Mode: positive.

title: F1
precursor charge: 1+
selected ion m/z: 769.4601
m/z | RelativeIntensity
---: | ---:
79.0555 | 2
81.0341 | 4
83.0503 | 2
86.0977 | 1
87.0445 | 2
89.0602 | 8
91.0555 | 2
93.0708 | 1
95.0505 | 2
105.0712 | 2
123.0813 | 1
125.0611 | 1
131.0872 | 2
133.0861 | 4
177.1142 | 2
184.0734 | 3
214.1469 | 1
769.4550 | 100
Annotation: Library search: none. No formula scored well. Low-mass fragments fit 123.0813 C8H11O+, 89.0602 C4H9O2+, 87.0445 C4H7O2+, 81.0341 C5H5O+. Often a marker: 89.0602 (polyethylene glycol unit); isomers are possible. Retention 3.7 min.

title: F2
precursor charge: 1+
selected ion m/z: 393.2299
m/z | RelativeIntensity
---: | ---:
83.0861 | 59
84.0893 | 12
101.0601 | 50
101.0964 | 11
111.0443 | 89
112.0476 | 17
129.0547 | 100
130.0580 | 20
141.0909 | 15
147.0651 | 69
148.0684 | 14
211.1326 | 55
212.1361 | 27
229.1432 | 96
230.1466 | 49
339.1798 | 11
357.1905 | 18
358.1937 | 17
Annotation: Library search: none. Ranked ion formulas (unconfirmed): C19H37O6S+, score 0.11. Neutral losses: H2O + NH3 to 358.1937. Low-mass fragments fit 129.0547 C6H9O3+, 111.0443 C6H7O2+, 101.0964 C6H13O+, 101.0601 C5H9O2+, 83.0861 C6H11+. Retention 3.9 min.

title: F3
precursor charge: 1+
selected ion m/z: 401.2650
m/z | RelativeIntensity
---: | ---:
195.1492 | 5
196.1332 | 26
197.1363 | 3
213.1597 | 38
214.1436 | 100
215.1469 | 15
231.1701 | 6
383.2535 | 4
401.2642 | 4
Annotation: [M+H]+ of C20H36N2O6; best candidate, uncertain: 9-[2-(8-carboxyoctanoylamino)ethylamino]-9-oxononanoic acid, O=C(O)CCCCCCCC(=O)NCCNC(=O)CCCCCCCC(=O)O. Confidence 0.50. Retention 3.2 min.
Structure candidates for C20H36N2O6 [M+H]+, most likely first: 9-[2-(8-carboxyoctanoylamino)ethylamino]-9-oxononanoic acid, O=C(O)CCCCCCCC(=O)NCCNC(=O)CCCCCCCC(=O)O, p=0.50 | none of these, p=0.50
Assigned peaks: m/z 195.1492 C11H19N2O+ | m/z 196.1332 C11H18NO2+ | m/z 213.1597 C11H21N2O2+ | m/z 214.1436 C11H20NO3+ | m/z 231.1701 C11H23N2O3+ | m/z 383.2535 C20H35N2O5+ loss of H2O | m/z 401.2642 precursor

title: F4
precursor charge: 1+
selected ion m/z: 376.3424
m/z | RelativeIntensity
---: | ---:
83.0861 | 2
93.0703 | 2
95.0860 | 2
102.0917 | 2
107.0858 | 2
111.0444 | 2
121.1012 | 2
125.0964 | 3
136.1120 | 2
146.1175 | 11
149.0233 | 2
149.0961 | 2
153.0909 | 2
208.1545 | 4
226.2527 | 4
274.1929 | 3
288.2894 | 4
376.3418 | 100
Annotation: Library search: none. Ranked ion formulas (unconfirmed): C21H46NO4+, score 0.84. If C21H46NO4+: assigned ions: 288.2894 C17H38NO2+, 226.2527 C15H32N+, 208.1545 C9H22NO4+, 153.0909 C9H13O2+, 149.0961 C10H13O+, 125.0964 C8H13O+, 121.1012 C9H13+, 111.0444 C6H7O2+, 107.0858 C8H11+, 95.0860 C7H11+, 93.0703 C7H9+, 83.0861 C6H11+. Retention 4.5 min.

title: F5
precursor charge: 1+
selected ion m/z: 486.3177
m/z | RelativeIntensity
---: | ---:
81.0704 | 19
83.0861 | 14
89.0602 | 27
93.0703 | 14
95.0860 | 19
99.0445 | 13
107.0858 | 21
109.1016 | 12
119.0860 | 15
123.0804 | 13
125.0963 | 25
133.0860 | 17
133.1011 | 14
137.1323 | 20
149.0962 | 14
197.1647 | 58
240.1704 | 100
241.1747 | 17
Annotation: Ion formula probably C24H44N3O7+. This spectrum alone may not be enough to confirm it. Confidence 0.59. Retention 4.1 min.
Assigned peaks: m/z 81.0704 C6H9+ | m/z 83.0861 C6H11+ | m/z 93.0703 C7H9+ | m/z 95.0860 C7H11+ | m/z 99.0445 C5H7O2+ | m/z 107.0858 C8H11+ | m/z 109.1016 C8H13+ | m/z 119.0860 C9H11+ | m/z 123.0804 C8H11O+ | m/z 125.0963 C8H13O+ | m/z 137.1323 C10H17+ | m/z 149.0962 C10H13O+ | m/z 197.1647 C11H21N2O+ | m/z 240.1704 C12H22N3O2+

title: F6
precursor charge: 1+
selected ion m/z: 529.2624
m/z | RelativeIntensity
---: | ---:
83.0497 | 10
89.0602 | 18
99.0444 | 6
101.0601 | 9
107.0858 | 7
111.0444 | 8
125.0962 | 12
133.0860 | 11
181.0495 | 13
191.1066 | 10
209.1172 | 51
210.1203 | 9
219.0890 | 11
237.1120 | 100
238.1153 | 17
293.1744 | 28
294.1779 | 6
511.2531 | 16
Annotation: Ion formula probably C26H41O11+. Confidence 0.86. Retention 4.4 min.
Assigned peaks: m/z 83.0497 C5H7O+ | m/z 89.0602 C4H9O2+ | m/z 99.0444 C5H7O2+ | m/z 101.0601 C5H9O2+ | m/z 107.0858 C8H11+ | m/z 111.0444 C6H7O2+ | m/z 125.0962 C8H13O+ | m/z 181.0495 C9H9O4+ | m/z 191.1066 C12H15O2+ | m/z 209.1172 C12H17O3+ | m/z 237.1120 C13H17O4+ | m/z 293.1744 C17H25O4+ | m/z 511.2531 C26H39O10+ loss of H2O

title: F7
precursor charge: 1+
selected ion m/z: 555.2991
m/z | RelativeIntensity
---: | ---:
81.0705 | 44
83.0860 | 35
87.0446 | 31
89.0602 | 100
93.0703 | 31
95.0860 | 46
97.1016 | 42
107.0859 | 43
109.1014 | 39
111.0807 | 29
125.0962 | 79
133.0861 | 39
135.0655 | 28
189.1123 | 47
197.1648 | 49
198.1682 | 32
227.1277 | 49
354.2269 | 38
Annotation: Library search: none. Ranked ion formulas (unconfirmed): C29H47O8S+, score 0.22; C25H47O13+, score 0.15. Low-mass fragments fit 135.0655 C5H11O4+, 125.0962 C8H13O+, 111.0807 C7H11O+, 109.1014 C8H13+, 107.0859 C8H11+, 97.1016 C7H13+, 95.0860 C7H11+, 93.0703 C7H9+, 89.0602 C4H9O2+, 87.0446 C4H7O2+, 83.0860 C6H11+, 81.0705 C6H9+. Often a marker: 89.0602 (polyethylene glycol unit); isomers are possible. Retention 4.5 min.

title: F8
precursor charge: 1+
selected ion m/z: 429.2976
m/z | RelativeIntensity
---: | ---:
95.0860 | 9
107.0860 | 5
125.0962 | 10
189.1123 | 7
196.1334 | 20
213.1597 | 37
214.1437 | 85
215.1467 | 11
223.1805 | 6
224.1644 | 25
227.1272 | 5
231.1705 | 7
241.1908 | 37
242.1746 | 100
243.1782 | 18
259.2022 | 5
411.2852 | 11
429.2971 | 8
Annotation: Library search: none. No formula scored well. Low-mass fragments fit 125.0962 C8H13O+, 95.0860 C7H11+. Retention 3.6 min.

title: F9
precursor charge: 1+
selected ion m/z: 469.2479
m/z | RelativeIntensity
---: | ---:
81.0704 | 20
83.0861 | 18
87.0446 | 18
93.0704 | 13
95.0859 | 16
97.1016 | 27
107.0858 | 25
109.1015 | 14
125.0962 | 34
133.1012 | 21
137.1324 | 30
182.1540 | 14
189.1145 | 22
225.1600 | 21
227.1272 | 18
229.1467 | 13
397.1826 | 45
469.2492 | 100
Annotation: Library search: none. Ranked ion formulas (unconfirmed): C30H33N2O3+, score 0.41. Low-mass fragments fit 137.1324 C10H17+, 125.0962 C8H13O+, 109.1015 C8H13+, 107.0858 C8H11+, 97.1016 C7H13+, 95.0859 C7H11+, 93.0704 C7H9+, 87.0446 C4H7O2+, 83.0861 C6H11+, 81.0704 C6H9+. Retention 4.3 min.

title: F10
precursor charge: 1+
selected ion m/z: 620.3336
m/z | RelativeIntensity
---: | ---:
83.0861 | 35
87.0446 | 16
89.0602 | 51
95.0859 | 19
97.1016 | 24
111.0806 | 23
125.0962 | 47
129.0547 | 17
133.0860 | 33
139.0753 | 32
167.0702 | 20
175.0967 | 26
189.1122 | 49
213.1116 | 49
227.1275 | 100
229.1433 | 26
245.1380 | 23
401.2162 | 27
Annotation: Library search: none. Ranked ion formulas (unconfirmed): C33H51NO8P+, score 0.22. Low-mass fragments fit 129.0547 C6H9O3+, 125.0962 C8H13O+, 111.0806 C7H11O+, 97.1016 C7H13+, 95.0859 C7H11+, 89.0602 C4H9O2+, 87.0446 C4H7O2+, 83.0861 C6H11+. Often a marker: 89.0602 (polyethylene glycol unit); isomers are possible. Retention 4.3 min.

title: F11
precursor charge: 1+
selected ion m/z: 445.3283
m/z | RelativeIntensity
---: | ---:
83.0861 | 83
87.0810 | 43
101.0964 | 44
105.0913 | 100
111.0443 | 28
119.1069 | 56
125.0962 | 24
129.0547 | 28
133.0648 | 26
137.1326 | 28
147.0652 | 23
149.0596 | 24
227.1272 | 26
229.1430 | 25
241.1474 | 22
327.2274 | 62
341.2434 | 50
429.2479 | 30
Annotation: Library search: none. Ranked ion formulas (unconfirmed): C23H45N2O6+, score 0.11. Low-mass fragments fit 137.1326 C10H17+, 129.0547 C6H9O3+, 125.0962 C8H13O+, 119.1069 C6H15O2+, 111.0443 C6H7O2+, 105.0913 C5H13O2+, 101.0964 C6H13O+, 87.0810 C5H11O+, 83.0861 C6H11+. Retention 4.3 min.

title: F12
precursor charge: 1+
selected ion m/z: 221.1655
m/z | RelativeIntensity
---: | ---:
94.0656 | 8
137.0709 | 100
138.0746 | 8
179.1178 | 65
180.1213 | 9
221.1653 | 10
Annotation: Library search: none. Ranked ion formulas (unconfirmed): C13H21N2O+, score 0.59. The first would be C13H20N2O as [M+H]+. If C13H21N2O+: main product ions: 179.1178 C10H15N2O+, 137.0709 C7H9N2O+, 94.0656 C6H8N+. Neutral losses: C3H6 to 179.1178. Retention 3.8 min.

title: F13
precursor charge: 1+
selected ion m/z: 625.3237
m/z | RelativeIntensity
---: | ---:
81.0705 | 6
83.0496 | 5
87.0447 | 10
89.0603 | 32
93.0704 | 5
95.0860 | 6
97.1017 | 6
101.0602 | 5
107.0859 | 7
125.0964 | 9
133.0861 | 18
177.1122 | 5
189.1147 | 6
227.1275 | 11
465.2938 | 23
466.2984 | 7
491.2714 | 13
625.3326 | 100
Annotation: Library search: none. No formula scored well. Low-mass fragments fit 125.0964 C8H13O+, 107.0859 C8H11+, 101.0602 C5H9O2+, 97.1017 C7H13+, 95.0860 C7H11+, 93.0704 C7H9+, 89.0603 C4H9O2+, 87.0447 C4H7O2+, 83.0496 C5H7O+, 81.0705 C6H9+. Often a marker: 89.0603 (polyethylene glycol unit); isomers are possible. Retention 4.4 min.

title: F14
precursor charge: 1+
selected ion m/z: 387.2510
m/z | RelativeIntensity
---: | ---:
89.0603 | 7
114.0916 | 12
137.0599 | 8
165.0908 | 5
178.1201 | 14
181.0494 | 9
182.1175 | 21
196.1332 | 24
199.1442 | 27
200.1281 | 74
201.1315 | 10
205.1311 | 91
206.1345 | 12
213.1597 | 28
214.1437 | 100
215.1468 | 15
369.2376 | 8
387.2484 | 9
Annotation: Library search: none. No formula scored well. Low-mass fragments fit 114.0916 C6H12NO+, 89.0603 C4H9O2+. Retention 3.0 min.

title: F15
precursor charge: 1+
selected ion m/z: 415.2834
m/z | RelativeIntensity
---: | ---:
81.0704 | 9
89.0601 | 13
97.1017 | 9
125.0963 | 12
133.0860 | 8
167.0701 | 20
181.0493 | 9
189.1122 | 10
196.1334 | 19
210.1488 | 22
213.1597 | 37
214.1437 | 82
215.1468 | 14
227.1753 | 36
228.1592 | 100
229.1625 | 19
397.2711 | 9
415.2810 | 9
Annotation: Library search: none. No formula scored well. Low-mass fragments fit 125.0963 C8H13O+, 97.1017 C7H13+, 89.0601 C4H9O2+, 81.0704 C6H9+. Retention 3.4 min.

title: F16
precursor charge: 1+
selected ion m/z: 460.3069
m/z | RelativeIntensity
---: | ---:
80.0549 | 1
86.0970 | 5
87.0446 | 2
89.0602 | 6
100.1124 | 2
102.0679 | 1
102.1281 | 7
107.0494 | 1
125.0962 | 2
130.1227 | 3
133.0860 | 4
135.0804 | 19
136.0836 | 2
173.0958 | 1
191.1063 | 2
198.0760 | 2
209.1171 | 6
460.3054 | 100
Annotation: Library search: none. No formula scored well. Low-mass fragments fit 135.0804 C9H11O+, 130.1227 C7H16NO+, 125.0962 C8H13O+, 107.0494 C7H7O+, 102.1281 C6H16N+, 100.1124 C6H14N+, 89.0602 C4H9O2+, 87.0446 C4H7O2+, 86.0970 C5H12N+. Often a marker: 89.0602 (polyethylene glycol unit), 86.0970 (leucine or isoleucine immonium); isomers are possible. Retention 3.4 min.

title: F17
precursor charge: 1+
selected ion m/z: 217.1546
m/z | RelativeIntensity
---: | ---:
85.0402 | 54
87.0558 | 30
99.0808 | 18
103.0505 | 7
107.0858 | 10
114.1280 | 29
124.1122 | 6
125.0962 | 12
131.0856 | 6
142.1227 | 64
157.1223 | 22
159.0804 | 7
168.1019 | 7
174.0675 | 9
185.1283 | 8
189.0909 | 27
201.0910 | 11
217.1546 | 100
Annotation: Ion formula probably C10H21N2O3+. Confidence 0.81. Retention 2.6 min.
Assigned peaks: m/z 85.0402 C3H5N2O+ | m/z 87.0558 C3H7N2O+ | m/z 99.0808 C6H11O+ | m/z 103.0505 C3H7N2O2+ | m/z 107.0858 C8H11+ | m/z 114.1280 C7H16N+ | m/z 124.1122 C8H14N+ loss of C2H7NO3 | m/z 125.0962 C8H13O+ loss of C2H8N2O2 | m/z 142.1227 C8H16NO+ loss of C2H5NO2 | m/z 157.1223 C9H17O2+ loss of CH4N2O | m/z 168.1019 C9H14NO2+ loss of CH7NO | m/z 185.1283 C9H17N2O2+ loss of CH4O | m/z 217.1546 precursor

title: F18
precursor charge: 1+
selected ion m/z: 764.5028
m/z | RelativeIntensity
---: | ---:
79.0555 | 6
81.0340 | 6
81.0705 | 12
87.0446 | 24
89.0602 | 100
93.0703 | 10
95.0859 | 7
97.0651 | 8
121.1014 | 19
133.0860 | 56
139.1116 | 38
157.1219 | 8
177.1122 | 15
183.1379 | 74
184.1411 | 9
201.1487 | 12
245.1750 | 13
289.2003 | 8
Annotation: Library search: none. No formula scored well. Low-mass fragments fit 121.1014 C9H13+, 97.0651 C6H9O+, 95.0859 C7H11+, 93.0703 C7H9+, 89.0602 C4H9O2+, 87.0446 C4H7O2+, 81.0705 C6H9+, 81.0340 C5H5O+. Often a marker: 89.0602 (polyethylene glycol unit); isomers are possible. Retention 3.8 min.

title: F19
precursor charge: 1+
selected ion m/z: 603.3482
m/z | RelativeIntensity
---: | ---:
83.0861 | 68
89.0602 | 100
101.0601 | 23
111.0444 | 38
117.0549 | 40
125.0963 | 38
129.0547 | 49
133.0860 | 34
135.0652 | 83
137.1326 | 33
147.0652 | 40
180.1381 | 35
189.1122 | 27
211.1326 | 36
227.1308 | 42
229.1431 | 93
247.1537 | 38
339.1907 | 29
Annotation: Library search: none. Ranked ion formulas (unconfirmed): C29H51N2O11+, score 0.46. Low-mass fragments fit 137.1326 C10H17+, 129.0547 C6H9O3+, 125.0963 C8H13O+, 117.0549 C5H9O3+, 111.0444 C6H7O2+, 101.0601 C5H9O2+, 89.0602 C4H9O2+, 83.0861 C6H11+. Often a marker: 89.0602 (polyethylene glycol unit); isomers are possible. Retention 4.5 min.

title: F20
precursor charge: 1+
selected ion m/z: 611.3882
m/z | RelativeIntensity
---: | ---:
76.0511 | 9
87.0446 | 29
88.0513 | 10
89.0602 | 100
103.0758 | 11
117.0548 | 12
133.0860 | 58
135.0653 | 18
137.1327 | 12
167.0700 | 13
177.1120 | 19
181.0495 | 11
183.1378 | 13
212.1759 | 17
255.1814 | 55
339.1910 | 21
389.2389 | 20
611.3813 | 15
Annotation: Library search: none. No formula scored well. Low-mass fragments fit 137.1327 C10H17+, 117.0548 C5H9O3+, 103.0758 C5H11O2+, 89.0602 C4H9O2+, 87.0446 C4H7O2+. Often a marker: 89.0602 (polyethylene glycol unit); isomers are possible. Retention 3.9 min.

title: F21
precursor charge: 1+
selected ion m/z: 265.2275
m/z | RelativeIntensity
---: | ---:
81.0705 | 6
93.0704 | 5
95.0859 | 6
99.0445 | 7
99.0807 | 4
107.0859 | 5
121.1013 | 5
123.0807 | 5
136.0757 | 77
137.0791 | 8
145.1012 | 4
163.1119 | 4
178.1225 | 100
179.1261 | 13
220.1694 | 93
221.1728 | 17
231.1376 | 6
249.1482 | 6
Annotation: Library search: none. Ranked ion formulas (unconfirmed): C16H29N2O+, score 0.57. The first would be C16H28N2O as [M+H]+. If C16H29N2O+: fragments: 220.1694 C14H22NO+, 178.1225 C11H16NO+, 163.1119 C11H15O+, 145.1012 C11H13+, 136.0757 C8H10NO+, 123.0807 C8H11O+, 121.1013 C9H13+, 107.0859 C8H11+, 99.0807 C6H11O+, 95.0859 C7H11+, 93.0704 C7H9+, 81.0705 C6H9+. Neutral losses: C2H7N to 220.1694. Retention 4.1 min.

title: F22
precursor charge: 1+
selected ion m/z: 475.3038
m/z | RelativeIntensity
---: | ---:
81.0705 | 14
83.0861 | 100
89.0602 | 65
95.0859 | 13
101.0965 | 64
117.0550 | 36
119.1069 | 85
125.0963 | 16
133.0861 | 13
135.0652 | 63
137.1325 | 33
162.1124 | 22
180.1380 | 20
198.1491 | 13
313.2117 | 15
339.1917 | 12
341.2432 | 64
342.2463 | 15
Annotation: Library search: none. No formula scored well. Low-mass fragments fit 137.1325 C10H17+, 125.0963 C8H13O+, 119.1069 C6H15O2+, 117.0550 C5H9O3+, 101.0965 C6H13O+, 95.0859 C7H11+, 89.0602 C4H9O2+, 83.0861 C6H11+, 81.0705 C6H9+. Often a marker: 89.0602 (polyethylene glycol unit); isomers are possible. Retention 3.7 min.

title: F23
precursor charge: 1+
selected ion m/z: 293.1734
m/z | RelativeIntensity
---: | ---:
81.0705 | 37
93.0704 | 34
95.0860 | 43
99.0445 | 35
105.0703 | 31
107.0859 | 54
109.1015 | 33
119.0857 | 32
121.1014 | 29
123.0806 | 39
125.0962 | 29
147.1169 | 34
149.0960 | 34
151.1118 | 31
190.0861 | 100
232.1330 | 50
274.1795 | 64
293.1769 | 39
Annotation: Composition C17H25O4+; not identified further. A better scan would help confirm this. Confidence 0.91. Retention 4.0 min.
Assigned peaks: m/z 81.0705 C6H9+ | m/z 93.0704 C7H9+ | m/z 95.0860 C7H11+ | m/z 99.0445 C5H7O2+ | m/z 105.0703 C8H9+ | m/z 107.0859 C8H11+ | m/z 109.1015 C8H13+ | m/z 119.0857 C9H11+ | m/z 121.1014 C9H13+ | m/z 123.0806 C8H11O+ | m/z 125.0962 C8H13O+ | m/z 147.1169 C11H15+ | m/z 149.0960 C10H13O+ | m/z 151.1118 C10H15O+ | m/z 293.1769 precursor

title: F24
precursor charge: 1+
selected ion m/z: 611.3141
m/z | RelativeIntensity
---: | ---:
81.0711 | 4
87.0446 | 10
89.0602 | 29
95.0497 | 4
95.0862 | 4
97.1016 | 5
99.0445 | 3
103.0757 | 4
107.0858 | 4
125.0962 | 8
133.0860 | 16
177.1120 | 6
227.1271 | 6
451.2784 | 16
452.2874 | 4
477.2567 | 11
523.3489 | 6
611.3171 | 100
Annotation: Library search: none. No formula scored well. Low-mass fragments fit 125.0962 C8H13O+, 107.0858 C8H11+, 103.0757 C5H11O2+, 99.0445 C5H7O2+, 97.1016 C7H13+, 95.0862 C7H11+, 95.0497 C6H7O+, 89.0602 C4H9O2+, 87.0446 C4H7O2+. Often a marker: 89.0602 (polyethylene glycol unit); isomers are possible. Retention 4.2 min.

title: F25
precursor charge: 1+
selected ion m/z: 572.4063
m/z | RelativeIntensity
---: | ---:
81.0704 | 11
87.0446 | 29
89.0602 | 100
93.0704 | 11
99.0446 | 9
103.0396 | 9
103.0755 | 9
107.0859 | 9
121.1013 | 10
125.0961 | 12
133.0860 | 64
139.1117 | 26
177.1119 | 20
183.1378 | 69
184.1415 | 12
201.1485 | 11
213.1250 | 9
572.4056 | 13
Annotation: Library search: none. No formula scored well. Low-mass fragments fit 139.1117 C9H15O+, 125.0961 C8H13O+, 121.1013 C9H13+, 107.0859 C8H11+, 103.0755 C5H11O2+, 103.0396 C4H7O3+, 99.0446 C5H7O2+, 93.0704 C7H9+, 89.0602 C4H9O2+, 87.0446 C4H7O2+, 81.0704 C6H9+. Often a marker: 89.0602 (polyethylene glycol unit); isomers are possible. Retention 3.6 min.

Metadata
Mass spectrometer: Q Exactive
Study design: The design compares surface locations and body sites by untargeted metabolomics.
Run type: blank
Project: MS Human habitat Group 3
MassIVE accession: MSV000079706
